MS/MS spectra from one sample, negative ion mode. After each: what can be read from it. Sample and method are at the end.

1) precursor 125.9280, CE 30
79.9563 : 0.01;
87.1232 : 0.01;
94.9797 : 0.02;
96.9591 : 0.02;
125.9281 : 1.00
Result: Reads as inorganic or metal-containing ion. A better scan would help confirm this. (p = 0.78). Elutes at 13.2 min.

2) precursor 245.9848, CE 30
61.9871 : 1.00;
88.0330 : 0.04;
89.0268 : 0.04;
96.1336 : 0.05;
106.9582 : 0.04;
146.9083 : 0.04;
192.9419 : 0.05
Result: Reads as inorganic or metal-containing ion. (p = 0.65). Elutes at 14.6 min.

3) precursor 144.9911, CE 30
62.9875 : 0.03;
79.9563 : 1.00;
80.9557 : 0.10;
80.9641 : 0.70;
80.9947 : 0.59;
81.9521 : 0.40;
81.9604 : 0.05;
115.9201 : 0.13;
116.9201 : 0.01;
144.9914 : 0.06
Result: Reads as inorganic or metal-containing ion. (p = 0.80). Elutes at 13.1 min.

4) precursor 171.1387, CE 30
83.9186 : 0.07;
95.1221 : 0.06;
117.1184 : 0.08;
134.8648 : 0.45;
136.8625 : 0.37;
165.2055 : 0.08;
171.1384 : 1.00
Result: Reads as inorganic or metal-containing ion. (p = 0.80) The spectrum may be mixed. Elutes at 14.8 min.

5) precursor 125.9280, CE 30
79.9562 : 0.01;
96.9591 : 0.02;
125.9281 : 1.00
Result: Reads as inorganic or metal-containing ion. A better scan would help confirm this. (p = 0.77). Elutes at 12.4 min.

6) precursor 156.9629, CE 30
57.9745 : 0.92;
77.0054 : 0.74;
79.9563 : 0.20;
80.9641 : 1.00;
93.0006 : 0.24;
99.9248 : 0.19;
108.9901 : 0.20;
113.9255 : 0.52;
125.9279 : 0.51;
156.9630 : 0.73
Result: Reads as inorganic or metal-containing ion. (p = 0.80). Elutes at 13.3 min.

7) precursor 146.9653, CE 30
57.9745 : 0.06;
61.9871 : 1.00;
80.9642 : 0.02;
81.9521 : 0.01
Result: Reads as inorganic or metal-containing ion. (p = 0.65). Elutes at 12.6 min.

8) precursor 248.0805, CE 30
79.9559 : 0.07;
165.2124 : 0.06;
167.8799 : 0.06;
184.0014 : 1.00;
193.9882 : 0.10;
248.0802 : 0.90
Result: Reads as multiply charged ion. Another ion of the same compound would help confirm this. (p = 0.90). Elutes at 13.9 min.

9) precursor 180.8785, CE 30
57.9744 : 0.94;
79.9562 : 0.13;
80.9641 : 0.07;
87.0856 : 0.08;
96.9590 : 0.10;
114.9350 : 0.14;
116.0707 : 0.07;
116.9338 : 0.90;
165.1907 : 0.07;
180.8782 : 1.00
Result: Reads as inorganic or metal-containing ion. (p = 0.80). Elutes at 13.1 min.

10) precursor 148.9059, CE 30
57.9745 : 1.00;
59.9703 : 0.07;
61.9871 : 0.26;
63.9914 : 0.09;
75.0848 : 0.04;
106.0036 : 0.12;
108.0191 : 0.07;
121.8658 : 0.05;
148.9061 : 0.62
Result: Reads as inorganic or metal-containing ion. (p = 0.80). Elutes at 13.4 min.

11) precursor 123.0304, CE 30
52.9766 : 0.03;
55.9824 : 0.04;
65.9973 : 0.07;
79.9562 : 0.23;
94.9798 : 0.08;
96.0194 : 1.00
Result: Losses from the precursor: HCN to 96.0194. No confident formula. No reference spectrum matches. Elutes at 13.6 min.

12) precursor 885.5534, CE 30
78.9578 : 1.00 (O3P-);
96.9689 : 0.20 (H2O4P-);
152.9951 : 0.58 (C3H6O5P-);
281.2507 : 0.20;
283.2656 : 0.73;
432.0993 : 0.19;
509.8843 : 0.20;
549.3358 : 0.18 (C24H54O11P-);
557.6417 : 0.17;
661.0593 : 0.29
Result: Probably PI 38:4, C47H83O13P, as [M-H]-. (p = 0.75). Elutes at 13.6 min.

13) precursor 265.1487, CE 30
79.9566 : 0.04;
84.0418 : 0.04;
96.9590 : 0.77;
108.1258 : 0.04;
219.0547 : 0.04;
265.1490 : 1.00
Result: Formula candidates: C12H25O4S- (64% of fragment height). Top candidate: [M-H]- of C12H26O4S. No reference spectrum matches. Elutes at 14.4 min.

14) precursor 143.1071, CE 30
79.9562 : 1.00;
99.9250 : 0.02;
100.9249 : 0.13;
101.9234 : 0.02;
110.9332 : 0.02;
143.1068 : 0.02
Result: Reads as inorganic or metal-containing ion. (p = 0.80) The spectrum may be mixed. Elutes at 12.2 min.

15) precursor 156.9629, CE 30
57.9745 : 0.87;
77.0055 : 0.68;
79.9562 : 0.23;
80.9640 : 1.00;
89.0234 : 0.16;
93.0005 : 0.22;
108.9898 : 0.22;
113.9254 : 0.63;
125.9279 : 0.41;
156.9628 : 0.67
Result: Reads as inorganic or metal-containing ion. (p = 0.80). Elutes at 14.1 min.

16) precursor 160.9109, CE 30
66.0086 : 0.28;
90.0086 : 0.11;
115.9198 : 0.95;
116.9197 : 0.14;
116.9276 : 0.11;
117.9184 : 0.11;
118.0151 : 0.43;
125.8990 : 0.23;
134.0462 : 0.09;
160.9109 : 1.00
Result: Losses from the precursor: CO2 to 116.9197. No confident formula. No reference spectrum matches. Elutes at 13.6 min.

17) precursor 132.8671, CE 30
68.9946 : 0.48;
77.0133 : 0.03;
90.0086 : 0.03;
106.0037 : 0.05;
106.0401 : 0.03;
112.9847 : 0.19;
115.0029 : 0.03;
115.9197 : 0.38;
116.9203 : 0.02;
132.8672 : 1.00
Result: No confident formula. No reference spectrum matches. Elutes at 15.0 min.

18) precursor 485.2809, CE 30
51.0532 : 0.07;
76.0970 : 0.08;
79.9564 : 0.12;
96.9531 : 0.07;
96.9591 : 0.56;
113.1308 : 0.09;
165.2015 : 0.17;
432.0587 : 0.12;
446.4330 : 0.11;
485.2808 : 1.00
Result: Formula candidates: C22H45O9S- (33% of fragment height). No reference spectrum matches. Elutes at 12.2 min.

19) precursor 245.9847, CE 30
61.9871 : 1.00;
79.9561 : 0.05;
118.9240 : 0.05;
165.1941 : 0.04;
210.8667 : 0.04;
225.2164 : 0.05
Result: Reads as inorganic or metal-containing ion. (p = 0.80). Elutes at 13.1 min.

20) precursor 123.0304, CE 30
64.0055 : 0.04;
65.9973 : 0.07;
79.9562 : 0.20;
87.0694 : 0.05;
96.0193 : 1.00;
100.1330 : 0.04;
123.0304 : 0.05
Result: Losses from the precursor: HCN to 96.0193. No confident formula. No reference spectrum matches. Elutes at 12.8 min.

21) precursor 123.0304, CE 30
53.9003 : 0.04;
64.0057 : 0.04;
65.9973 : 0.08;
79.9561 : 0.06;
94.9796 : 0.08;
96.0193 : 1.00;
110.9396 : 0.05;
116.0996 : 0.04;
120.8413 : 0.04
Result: Losses from the precursor: HCN to 96.0193. No confident formula. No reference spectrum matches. Elutes at 14.4 min.

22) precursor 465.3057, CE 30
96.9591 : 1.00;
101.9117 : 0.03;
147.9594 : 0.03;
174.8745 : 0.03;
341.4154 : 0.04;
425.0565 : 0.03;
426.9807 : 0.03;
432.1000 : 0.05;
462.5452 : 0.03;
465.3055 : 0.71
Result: Formula candidates: C27H45O4S- (34% of fragment height). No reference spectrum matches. Elutes at 15.0 min.

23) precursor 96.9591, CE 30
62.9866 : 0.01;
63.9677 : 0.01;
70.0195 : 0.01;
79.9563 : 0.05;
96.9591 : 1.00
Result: Reads as inorganic or metal-containing ion. (p = 0.65). Elutes at 14.3 min.

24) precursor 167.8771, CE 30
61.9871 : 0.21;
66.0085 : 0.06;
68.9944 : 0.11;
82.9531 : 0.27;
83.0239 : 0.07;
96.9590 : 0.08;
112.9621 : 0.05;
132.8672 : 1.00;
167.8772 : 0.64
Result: Reads as inorganic or metal-containing ion. (p = 0.80) The spectrum may be mixed. Elutes at 14.3 min.

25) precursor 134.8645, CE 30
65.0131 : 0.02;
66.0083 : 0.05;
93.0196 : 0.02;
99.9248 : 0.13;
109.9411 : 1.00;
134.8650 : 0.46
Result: Reads as inorganic or metal-containing ion. (p = 0.80) The spectrum may be mixed. Elutes at 14.4 min.

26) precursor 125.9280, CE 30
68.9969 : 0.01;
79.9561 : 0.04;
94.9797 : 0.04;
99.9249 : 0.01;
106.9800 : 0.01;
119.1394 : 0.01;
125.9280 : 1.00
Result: Reads as inorganic or metal-containing ion. (p = 0.80). Elutes at 13.9 min.

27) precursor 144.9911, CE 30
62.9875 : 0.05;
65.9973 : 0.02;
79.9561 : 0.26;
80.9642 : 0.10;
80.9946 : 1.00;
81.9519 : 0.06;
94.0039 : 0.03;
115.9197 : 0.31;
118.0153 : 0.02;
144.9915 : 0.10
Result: Reads as inorganic or metal-containing ion. (p = 0.80). Elutes at 14.4 min.

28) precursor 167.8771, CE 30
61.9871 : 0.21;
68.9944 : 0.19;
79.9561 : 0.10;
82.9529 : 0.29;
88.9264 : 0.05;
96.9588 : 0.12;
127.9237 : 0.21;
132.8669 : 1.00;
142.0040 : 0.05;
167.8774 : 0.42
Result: Reads as inorganic or metal-containing ion. (p = 0.80). Elutes at 13.3 min.

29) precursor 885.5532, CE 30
78.9579 : 1.00 (O3P-);
96.9690 : 0.15 (H2O4P-);
152.9952 : 0.40 (C3H6O5P-);
241.0120 : 0.14;
281.2515 : 0.15;
283.2643 : 0.15;
661.0250 : 0.16;
696.5242 : 0.16;
743.5508 : 0.16;
769.4221 : 0.13 (C40H66O12P-)
Result: Probably PI 38:4, C47H83O13P, as [M-H]-. (p = 0.75). Elutes at 14.4 min.

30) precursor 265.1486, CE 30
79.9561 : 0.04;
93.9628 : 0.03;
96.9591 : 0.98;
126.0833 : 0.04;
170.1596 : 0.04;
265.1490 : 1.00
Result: Formula candidates: C12H25O4S- (68% of fragment height). Top candidate: [M-H]- of C12H26O4S. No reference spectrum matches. Elutes at 13.6 min.

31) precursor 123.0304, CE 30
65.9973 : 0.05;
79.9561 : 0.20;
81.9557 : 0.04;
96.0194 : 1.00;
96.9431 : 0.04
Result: Losses from the precursor: HCN to 96.0194. No confident formula. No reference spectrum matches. Elutes at 12.4 min.

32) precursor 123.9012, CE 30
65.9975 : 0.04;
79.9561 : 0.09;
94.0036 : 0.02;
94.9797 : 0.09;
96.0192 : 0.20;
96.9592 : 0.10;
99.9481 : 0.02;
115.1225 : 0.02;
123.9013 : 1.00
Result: No confident formula. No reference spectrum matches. Elutes at 14.4 min.

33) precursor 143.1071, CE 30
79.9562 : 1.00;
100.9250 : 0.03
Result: Reads as inorganic or metal-containing ion. (p = 0.80) The spectrum may be mixed. Elutes at 12.8 min.

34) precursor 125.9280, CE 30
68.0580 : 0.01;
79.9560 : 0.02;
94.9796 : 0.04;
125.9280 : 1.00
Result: Reads as inorganic or metal-containing ion. A better scan would help confirm this. (p = 0.78). Elutes at 14.4 min.

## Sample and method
Species: Homo sapiens
MS platform: Thermo Q Exactive Orbitrap
Material: cultured cells
Time: 24 h
Method: negative mode, reversed phase
Strain: 5637 bladder cancer cell line
Treatment: normoxia (control)
Sample metadata: sample source: 5637 cells
Title: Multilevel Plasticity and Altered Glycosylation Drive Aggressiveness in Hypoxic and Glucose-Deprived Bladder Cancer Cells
